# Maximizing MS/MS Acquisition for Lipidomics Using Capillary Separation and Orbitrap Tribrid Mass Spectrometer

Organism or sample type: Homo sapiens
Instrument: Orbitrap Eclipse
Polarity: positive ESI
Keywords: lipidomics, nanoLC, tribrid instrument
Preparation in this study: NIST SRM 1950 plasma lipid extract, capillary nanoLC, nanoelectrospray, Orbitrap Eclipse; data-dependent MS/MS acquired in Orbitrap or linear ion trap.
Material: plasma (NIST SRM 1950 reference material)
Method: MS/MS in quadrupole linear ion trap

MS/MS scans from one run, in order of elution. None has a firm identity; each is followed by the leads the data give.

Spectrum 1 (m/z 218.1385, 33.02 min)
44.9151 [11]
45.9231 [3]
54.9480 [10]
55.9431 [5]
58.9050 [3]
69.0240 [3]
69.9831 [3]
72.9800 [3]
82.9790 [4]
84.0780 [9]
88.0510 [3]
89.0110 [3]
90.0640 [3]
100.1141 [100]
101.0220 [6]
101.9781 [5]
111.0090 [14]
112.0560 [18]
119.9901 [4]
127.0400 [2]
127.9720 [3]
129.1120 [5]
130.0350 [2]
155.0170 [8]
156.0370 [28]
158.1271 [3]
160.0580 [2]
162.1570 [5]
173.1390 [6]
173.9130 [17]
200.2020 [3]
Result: Tentative composition C10H20NO4+. Much of the strong signal is not assigned to this ion.

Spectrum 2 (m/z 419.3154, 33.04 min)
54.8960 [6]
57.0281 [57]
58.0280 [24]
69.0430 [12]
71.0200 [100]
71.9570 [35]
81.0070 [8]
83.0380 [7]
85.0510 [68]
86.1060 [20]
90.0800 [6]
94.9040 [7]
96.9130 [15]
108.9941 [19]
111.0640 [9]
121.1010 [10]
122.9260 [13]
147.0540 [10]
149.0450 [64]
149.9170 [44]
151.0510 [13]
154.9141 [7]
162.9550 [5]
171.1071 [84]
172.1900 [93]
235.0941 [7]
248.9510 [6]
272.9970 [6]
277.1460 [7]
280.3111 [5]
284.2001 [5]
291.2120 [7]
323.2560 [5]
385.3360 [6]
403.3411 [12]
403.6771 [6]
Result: Unknown.

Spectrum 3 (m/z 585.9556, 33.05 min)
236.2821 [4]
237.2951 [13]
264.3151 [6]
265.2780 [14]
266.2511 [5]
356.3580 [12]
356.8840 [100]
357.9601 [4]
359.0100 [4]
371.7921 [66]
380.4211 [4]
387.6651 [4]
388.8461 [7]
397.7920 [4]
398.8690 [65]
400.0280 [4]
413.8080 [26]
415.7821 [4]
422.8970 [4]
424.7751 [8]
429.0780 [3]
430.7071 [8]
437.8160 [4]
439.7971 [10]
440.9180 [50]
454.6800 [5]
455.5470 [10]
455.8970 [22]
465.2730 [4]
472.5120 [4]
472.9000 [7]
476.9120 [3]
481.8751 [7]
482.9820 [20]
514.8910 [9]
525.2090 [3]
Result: Likely inorganic or metal-containing ion. Confidence 0.65.

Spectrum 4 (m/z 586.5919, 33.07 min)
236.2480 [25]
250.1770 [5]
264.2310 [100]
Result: Tentative composition C40H76NO+. Confidence 0.63.
Peak assignments: 264.2310: C17H30NO+

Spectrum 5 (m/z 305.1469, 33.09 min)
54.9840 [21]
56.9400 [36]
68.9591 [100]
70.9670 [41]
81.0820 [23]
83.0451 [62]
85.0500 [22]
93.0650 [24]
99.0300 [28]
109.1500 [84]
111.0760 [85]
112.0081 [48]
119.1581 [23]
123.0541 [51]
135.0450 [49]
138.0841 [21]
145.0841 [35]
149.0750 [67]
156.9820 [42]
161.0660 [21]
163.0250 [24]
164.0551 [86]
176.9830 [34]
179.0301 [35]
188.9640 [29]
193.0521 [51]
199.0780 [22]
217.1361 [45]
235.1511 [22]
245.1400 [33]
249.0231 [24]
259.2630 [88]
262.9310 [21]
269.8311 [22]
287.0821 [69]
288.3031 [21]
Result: Tentative composition C14H22N2NaO4+. Another ion of the same compound would help confirm this. Much of the strong signal is not assigned to this ion.

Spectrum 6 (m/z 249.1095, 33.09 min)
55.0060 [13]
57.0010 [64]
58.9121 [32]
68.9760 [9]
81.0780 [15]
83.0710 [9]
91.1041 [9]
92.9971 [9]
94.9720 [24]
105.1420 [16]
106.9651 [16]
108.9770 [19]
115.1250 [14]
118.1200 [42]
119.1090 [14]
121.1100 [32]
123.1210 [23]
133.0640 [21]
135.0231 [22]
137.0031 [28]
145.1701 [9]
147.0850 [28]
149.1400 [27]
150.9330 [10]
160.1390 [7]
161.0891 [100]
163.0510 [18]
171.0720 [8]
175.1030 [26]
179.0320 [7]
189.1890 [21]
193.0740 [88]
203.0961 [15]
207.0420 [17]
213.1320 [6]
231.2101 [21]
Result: Tentative composition C12H18NaO4+. Another ion of the same compound would help confirm this. Much of the strong signal is not assigned to this ion.

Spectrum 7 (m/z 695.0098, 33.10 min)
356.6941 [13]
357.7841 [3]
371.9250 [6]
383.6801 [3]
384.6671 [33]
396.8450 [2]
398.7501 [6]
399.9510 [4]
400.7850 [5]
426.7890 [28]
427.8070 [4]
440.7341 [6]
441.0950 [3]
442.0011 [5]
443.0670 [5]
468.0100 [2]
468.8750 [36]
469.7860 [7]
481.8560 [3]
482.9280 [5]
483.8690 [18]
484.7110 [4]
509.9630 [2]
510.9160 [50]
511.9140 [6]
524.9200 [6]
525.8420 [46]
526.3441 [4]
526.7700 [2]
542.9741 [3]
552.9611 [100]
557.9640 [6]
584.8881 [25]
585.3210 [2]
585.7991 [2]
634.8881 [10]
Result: Likely inorganic or metal-containing ion. Confidence 0.65.

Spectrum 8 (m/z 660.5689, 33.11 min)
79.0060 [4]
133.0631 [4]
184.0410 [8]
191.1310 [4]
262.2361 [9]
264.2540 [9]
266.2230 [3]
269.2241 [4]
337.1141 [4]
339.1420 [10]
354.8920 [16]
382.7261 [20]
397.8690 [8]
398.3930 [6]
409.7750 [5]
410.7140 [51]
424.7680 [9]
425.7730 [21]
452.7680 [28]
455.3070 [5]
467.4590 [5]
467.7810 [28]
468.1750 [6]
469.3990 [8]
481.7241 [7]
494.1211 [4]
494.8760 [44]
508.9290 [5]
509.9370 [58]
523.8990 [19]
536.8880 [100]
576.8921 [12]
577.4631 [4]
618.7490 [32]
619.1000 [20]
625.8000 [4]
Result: Tentative composition C40H79KNO3+. Another ion of the same compound would help confirm this. Much of the strong signal is not assigned to this ion.
